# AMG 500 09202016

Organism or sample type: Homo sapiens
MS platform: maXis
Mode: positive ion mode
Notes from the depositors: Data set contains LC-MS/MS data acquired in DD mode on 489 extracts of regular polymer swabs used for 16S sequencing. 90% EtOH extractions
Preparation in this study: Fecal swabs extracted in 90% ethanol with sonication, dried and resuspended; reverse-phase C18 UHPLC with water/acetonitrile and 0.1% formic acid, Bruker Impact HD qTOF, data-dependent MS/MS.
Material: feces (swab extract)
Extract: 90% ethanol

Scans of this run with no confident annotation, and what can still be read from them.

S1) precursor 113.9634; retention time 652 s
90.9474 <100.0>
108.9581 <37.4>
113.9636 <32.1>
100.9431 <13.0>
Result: Likely iron adduct ion: FeC2H4NO+. Estimated probability 0.96.

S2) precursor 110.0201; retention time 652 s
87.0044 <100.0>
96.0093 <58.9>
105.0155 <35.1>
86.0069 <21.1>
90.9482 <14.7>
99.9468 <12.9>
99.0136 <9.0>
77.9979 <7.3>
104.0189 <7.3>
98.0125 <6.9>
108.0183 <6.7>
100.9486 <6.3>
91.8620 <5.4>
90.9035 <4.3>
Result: Likely magnesium adduct ion: MgC2H4N3O+. A better scan would help confirm this. Estimated probability 0.90.

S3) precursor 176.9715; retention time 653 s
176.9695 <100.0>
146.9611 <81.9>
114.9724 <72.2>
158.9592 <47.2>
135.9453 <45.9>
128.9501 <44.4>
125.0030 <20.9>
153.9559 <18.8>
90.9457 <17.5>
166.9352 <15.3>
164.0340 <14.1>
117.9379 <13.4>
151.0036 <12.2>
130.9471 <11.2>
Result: Reads as inorganic or metal-containing ion. Estimated probability 0.80.

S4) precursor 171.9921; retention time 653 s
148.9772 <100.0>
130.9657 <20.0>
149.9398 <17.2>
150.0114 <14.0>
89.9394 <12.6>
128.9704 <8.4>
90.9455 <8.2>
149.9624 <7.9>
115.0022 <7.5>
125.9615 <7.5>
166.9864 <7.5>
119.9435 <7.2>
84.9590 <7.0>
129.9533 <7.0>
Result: Reads as inorganic or metal-containing ion. Estimated probability 0.80.

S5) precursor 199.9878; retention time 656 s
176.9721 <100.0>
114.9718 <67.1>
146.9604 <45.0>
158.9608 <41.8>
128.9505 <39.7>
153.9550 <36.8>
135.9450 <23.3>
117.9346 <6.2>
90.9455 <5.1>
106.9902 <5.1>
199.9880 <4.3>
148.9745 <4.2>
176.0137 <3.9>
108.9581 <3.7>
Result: Reads as inorganic or metal-containing ion. Estimated probability 0.80.

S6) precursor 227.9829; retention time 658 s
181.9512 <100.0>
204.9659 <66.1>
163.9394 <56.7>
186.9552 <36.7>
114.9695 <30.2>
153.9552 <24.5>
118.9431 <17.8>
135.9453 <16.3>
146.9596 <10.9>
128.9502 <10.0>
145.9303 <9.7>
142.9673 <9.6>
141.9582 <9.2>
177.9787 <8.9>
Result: Reads as inorganic or metal-containing ion. Estimated probability 0.80.

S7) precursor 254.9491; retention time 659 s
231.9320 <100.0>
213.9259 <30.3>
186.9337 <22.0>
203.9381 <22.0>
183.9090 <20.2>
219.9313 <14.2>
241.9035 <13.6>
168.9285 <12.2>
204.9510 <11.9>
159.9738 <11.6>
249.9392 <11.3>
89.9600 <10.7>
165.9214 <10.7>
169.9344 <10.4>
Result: Ion formula probably C7H6Cl3N2O2+. Much of the strong signal is not assigned to this ion.

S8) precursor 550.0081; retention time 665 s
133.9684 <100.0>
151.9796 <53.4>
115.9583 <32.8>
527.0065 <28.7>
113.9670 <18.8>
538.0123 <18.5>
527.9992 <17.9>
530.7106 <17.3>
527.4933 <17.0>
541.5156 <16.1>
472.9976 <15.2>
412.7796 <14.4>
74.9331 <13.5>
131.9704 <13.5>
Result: Reads as inorganic or metal-containing ion. A better scan would help confirm this. Estimated probability 0.64.

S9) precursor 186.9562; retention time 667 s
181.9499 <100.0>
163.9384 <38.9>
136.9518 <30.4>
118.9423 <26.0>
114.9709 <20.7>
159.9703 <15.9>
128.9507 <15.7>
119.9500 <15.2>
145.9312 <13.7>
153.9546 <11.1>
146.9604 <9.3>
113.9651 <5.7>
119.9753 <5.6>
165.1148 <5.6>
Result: Reads as inorganic or metal-containing ion. Estimated probability 0.80.

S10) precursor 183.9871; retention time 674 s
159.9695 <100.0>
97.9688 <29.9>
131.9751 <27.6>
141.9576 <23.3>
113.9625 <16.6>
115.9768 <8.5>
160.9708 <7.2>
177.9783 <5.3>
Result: Reads as inorganic or metal-containing ion. Estimated probability 0.80.

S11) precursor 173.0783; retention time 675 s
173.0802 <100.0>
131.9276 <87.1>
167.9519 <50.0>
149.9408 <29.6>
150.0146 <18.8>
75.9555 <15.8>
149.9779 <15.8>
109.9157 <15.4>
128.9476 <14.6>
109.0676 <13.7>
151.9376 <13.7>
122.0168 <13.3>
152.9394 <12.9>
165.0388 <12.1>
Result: Reads as inorganic or metal-containing ion. A better scan would help confirm this. Estimated probability 0.78.

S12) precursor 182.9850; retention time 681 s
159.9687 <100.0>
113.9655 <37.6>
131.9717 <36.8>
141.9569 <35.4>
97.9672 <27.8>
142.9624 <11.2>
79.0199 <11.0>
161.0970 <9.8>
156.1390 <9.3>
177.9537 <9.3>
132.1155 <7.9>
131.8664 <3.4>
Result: Reads as inorganic or metal-containing ion. Estimated probability 0.80.

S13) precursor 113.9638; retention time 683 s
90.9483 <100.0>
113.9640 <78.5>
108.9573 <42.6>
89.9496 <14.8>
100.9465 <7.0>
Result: Likely iron adduct ion: FeC2H4NO+. Estimated probability 0.97.

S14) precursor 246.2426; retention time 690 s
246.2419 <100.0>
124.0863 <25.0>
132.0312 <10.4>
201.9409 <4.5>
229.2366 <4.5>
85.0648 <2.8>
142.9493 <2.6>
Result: Ion formula probably C14H32NO2+.

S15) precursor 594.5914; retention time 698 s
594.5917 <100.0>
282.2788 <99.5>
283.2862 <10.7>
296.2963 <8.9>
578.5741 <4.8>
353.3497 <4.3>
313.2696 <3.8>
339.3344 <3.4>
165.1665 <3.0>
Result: Formula candidates: C37H76N3O2+ (49% of fragment height). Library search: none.

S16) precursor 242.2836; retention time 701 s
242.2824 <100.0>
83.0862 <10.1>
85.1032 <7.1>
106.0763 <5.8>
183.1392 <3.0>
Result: Ion formula C16H36N+; adduct and structure open.

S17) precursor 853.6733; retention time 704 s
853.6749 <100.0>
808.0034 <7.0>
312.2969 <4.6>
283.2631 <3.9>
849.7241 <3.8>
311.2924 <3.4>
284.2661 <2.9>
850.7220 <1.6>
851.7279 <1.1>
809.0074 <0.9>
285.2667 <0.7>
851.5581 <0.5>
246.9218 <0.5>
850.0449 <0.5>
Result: Ion formula probably C48H94NaO10+. Another ion of the same compound would help confirm this.

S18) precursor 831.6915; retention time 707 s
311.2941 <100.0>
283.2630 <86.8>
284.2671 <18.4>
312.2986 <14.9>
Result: Ion formula probably C48H95O10+. Another ion of the same compound would help confirm this. Estimated probability 0.86.
Peak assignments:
- 283.2630: C18H35O2+
- 311.2941: C20H39O2+

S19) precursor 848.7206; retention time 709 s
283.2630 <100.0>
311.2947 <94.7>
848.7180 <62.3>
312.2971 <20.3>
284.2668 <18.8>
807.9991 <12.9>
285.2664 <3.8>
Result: [M+NH4]+ of C48H94O10; a weak lead is CCCCCCCCCCCCCCCCCC(=O)OCCOCCOCCOCCOCCOCCOCCOC(=O)CCCCCCCCCCCCCCC or something close to it. Class: Glycerolipids. Estimated probability 0.53.
Peak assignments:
- 283.2630: C18H35O2+
- 311.2947: C20H39O2+
- 848.7180: C48H98NO10+ (precursor)
Chance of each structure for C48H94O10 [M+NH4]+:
- CCCCCCCCCCCCCCCCCC(=O)OCCOCCOCCOCCOCCOCCOCCOC(=O)CCCCCCCCCCCCCCC (44%)
- none of these (56%)

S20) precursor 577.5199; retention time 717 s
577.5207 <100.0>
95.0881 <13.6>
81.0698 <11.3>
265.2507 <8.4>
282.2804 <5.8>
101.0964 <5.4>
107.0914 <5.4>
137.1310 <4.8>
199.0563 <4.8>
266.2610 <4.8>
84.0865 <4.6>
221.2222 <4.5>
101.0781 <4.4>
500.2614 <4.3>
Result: Ion formula probably C37H69O4+.

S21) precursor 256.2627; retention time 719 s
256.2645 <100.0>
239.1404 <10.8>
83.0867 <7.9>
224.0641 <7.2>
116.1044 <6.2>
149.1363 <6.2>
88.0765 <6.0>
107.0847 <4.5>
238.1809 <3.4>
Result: C16H34NO+; most likely C16H33NO as [M+H]+. No structure assigned.

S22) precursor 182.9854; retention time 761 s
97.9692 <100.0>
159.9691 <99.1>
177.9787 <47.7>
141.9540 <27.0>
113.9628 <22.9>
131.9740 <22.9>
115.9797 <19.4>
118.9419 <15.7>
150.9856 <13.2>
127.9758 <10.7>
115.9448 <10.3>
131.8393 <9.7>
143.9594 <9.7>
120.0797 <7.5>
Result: Reads as inorganic or metal-containing ion. Estimated probability 0.80.

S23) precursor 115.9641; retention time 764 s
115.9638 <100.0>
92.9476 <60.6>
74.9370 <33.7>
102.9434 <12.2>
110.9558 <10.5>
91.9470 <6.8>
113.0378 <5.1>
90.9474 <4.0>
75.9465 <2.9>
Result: Reads as inorganic or metal-containing ion. Estimated probability 0.80.

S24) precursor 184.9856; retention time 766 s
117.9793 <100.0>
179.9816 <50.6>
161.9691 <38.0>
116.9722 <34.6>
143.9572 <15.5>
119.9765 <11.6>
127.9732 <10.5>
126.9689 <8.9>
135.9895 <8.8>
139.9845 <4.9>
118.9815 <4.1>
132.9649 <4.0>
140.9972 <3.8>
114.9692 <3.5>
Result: Reads as inorganic or metal-containing ion. Estimated probability 0.80.

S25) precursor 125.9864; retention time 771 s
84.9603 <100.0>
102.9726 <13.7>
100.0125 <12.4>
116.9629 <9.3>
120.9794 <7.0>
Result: Likely calcium adduct ion: CaC3H4NO2+. A better scan would help confirm this. Estimated probability 0.80.

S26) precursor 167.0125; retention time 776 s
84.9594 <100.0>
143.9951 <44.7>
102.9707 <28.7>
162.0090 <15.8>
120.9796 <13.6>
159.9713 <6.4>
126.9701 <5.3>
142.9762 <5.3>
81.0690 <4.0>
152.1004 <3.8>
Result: Reads as inorganic or metal-containing ion. Estimated probability 0.80.

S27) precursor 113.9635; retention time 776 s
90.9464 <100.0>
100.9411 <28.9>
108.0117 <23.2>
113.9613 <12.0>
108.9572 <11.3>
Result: Reads as inorganic or metal-containing ion. Estimated probability 0.80.

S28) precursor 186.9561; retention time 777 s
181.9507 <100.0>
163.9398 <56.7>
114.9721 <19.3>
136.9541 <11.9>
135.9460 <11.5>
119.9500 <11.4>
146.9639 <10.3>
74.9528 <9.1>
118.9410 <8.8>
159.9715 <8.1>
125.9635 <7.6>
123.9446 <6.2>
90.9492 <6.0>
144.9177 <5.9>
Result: Reads as inorganic or metal-containing ion. Estimated probability 0.80.

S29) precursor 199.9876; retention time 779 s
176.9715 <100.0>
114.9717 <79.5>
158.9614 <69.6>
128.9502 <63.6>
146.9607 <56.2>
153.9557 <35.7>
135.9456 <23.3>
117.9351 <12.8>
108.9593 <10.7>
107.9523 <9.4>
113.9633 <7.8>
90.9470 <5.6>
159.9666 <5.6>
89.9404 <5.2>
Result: Reads as inorganic or metal-containing ion. Estimated probability 0.80.
